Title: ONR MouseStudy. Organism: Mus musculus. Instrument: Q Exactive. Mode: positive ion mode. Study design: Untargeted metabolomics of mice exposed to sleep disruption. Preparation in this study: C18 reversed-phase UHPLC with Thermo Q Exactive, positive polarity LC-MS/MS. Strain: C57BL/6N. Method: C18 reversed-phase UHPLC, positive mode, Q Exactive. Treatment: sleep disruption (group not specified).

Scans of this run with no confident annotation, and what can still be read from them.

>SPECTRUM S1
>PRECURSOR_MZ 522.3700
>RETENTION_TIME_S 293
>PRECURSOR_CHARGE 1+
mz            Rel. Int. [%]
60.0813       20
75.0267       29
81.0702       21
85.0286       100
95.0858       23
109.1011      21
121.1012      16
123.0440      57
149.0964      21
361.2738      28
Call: Small ions: 149.0964 C10H13O+, 109.1011 C8H13+, 95.0858 C7H11+, 85.0286 C4H5O2+, 81.0702 C6H9+, 60.0813 C3H10N+. Commonly read as 85.0286 (the acylcarnitine marker), though other structures fit. Tentative formulas, best first: C30H53NO4P+, score 0.21.

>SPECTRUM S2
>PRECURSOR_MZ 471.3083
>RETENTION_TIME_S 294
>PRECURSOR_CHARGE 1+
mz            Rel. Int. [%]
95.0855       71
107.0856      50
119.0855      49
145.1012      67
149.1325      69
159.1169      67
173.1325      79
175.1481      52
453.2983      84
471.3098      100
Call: Ion C27H44NaO5+, likely [M+Na]+ of C27H44O5; structure open. This ion alone may not settle the call.
Fragment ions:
- m/z 471.3098 precursor
- m/z 453.2983 C27H42NaO4+ (loss of H2O)
- m/z 175.1481 C13H19+
- m/z 173.1325 C13H17+
- m/z 159.1169 C12H15+
- m/z 149.1325 C11H17+
- m/z 119.0855 C9H11+
- m/z 107.0856 C8H11+
- m/z 95.0855 C7H11+

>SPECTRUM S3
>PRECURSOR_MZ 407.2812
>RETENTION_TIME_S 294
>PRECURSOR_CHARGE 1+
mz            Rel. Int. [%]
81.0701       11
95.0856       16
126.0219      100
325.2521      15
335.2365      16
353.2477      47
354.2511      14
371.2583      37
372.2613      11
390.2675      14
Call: Ion C24H39O5+, likely [M+H]+ of C24H38O5; structure open. Class: Steroids and steroid derivatives.
Fragment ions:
- m/z 371.2583 C24H35O3+ (loss of 2 H2O)
- m/z 353.2477 C24H33O2+ (loss of 3 H2O)
- m/z 335.2365 C24H31O+ (loss of H8O4)
- m/z 325.2521 C23H33O+ (loss of CH6O4)
- m/z 95.0856 C7H11+
- m/z 81.0701 C6H9+

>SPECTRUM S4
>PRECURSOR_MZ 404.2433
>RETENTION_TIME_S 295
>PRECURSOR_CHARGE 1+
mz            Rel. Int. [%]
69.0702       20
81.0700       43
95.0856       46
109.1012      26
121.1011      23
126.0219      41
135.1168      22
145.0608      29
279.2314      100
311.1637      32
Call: Tentatively the lipid FA 18:2;O amide of taurine (C20H37NO5S, [M+H]+).
Fragment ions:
- m/z 279.2314 C18H31O2+
- m/z 135.1168 C10H15+
- m/z 126.0219 C2H8NO3S+
- m/z 109.1012 C8H13+
- m/z 95.0856 C7H11+
- m/z 81.0700 C6H9+
- m/z 69.0702 C5H9+

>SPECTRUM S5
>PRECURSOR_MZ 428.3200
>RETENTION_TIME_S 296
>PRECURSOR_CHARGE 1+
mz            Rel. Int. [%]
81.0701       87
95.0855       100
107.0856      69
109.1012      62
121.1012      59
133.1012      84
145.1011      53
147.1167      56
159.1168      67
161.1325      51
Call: Tentative composition C20H46NO8+. The call may need more than this one scan.
Fragment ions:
- m/z 161.1325 C12H17+
- m/z 159.1168 C12H15+
- m/z 109.1012 C8H13+
- m/z 107.0856 C8H11+
- m/z 95.0855 C7H11+
- m/z 81.0701 C6H9+

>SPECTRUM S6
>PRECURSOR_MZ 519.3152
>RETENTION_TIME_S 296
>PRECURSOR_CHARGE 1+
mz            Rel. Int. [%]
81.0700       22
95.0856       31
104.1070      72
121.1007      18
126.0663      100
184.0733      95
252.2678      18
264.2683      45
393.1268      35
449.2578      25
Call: Small ions: 104.1070 C5H14NO+, 95.0856 C7H11+, 81.0700 C6H9+. Commonly read as 104.1070 (choline), though other structures fit.

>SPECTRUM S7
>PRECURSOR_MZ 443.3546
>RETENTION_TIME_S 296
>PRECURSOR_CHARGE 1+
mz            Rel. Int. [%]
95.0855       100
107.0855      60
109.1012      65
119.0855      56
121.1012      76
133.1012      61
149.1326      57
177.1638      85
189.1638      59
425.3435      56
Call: Ion C29H47O3+, likely [M+H]+ of C29H46O3; structure open.
Fragment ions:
- m/z 425.3435 C29H45O2+ (loss of H2O)
- m/z 189.1638 C14H21+
- m/z 177.1638 C13H21+
- m/z 149.1326 C11H17+
- m/z 119.0855 C9H11+
- m/z 109.1012 C8H13+
- m/z 107.0855 C8H11+
- m/z 95.0855 C7H11+

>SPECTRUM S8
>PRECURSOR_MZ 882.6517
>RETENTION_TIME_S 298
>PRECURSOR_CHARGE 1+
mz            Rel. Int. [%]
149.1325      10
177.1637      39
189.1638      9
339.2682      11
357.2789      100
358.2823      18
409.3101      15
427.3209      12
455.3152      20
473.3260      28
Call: Tentative composition C53H88NO9+.
Fragment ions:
- m/z 473.3260 C29H45O5+
- m/z 455.3152 C29H43O4+
- m/z 427.3209 C28H43O3+
- m/z 409.3101 C28H41O2+
- m/z 357.2789 C24H37O2+
- m/z 339.2682 C24H35O+
- m/z 189.1638 C14H21+
- m/z 177.1637 C13H21+
- m/z 149.1325 C11H17+
